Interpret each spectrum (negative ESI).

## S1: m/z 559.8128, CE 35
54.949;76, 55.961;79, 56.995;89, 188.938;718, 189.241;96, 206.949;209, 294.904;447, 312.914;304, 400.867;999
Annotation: Reads as inorganic or metal-containing ion. Elutes at 990 s.

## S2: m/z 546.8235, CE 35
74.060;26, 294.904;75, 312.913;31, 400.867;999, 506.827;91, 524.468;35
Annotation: Reads as inorganic or metal-containing ion. Elutes at 991 s.

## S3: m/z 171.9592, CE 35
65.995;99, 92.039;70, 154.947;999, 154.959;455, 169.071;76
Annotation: Reads as inorganic or metal-containing ion. A better scan would help confirm this. Elutes at 994 s.

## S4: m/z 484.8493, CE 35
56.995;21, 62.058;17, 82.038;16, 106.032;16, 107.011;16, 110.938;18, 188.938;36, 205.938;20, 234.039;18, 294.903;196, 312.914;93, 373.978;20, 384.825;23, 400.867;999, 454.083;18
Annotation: Reads as inorganic or metal-containing ion. Elutes at 994 s.

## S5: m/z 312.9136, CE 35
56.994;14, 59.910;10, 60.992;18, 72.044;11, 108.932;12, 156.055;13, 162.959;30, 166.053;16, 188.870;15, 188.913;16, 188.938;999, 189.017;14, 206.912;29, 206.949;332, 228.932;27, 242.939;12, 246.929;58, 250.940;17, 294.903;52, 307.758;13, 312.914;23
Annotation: Reads as inorganic or metal-containing ion. Elutes at 997 s.

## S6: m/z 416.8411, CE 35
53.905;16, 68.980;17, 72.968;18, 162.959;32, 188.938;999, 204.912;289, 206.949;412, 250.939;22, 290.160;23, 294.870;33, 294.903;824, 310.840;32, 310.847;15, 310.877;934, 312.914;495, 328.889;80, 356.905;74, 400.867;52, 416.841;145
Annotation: Reads as inorganic or metal-containing ion. Elutes at 1000 s.

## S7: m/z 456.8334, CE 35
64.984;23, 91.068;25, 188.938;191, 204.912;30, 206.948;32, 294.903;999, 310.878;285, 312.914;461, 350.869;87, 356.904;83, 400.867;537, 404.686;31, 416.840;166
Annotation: Reads as inorganic or metal-containing ion. Elutes at 1004 s.

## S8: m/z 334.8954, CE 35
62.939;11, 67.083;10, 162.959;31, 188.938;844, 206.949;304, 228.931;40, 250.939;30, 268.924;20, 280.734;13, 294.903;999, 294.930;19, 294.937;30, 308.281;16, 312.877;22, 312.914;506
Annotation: Reads as inorganic or metal-containing ion. Elutes at 1004 s.

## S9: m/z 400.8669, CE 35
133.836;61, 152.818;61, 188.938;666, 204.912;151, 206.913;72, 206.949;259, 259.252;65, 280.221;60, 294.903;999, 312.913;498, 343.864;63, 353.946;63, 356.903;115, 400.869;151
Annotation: Reads as inorganic or metal-containing ion. Elutes at 1008 s.

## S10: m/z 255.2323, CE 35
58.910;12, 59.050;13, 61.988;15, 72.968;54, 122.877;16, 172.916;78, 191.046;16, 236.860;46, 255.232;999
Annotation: Best ion formula, uncertain: C16H31O2-. A better scan would help confirm this. Elutes at 1011 s.

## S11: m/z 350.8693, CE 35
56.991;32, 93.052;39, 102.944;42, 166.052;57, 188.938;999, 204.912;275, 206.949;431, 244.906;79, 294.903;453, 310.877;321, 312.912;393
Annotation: Reads as inorganic or metal-containing ion. Elutes at 1011 s.

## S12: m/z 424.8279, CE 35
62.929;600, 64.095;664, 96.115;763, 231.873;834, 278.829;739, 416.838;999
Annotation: Reads as inorganic or metal-containing ion. Elutes at 1011 s.

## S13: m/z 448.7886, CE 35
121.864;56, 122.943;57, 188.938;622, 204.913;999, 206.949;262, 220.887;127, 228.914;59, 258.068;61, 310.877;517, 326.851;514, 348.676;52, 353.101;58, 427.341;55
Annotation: Reads as inorganic or metal-containing ion. Elutes at 1014 s.

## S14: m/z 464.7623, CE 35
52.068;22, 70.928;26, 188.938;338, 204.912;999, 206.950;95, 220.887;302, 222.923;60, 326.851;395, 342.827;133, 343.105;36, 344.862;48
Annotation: Reads as inorganic or metal-containing ion. Elutes at 1014 s.

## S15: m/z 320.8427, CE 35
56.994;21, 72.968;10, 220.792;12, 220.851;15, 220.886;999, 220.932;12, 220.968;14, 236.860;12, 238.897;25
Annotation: Reads as inorganic or metal-containing ion. Elutes at 1014 s.

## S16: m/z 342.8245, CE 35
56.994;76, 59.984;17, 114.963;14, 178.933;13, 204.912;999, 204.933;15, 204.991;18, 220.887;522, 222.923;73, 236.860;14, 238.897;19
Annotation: Reads as inorganic or metal-containing ion. Elutes at 1017 s.

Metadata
Species: Mus musculus
MS platform: Thermo Q Exactive Orbitrap
Genotype: Akita diabetic dam
Time: embryonic day 18
Material: fetal brain
Health: diabetic pregnancy (hyperglycemic)
Treatment: 13C-glucose infusion of dam for 3 hours
Title: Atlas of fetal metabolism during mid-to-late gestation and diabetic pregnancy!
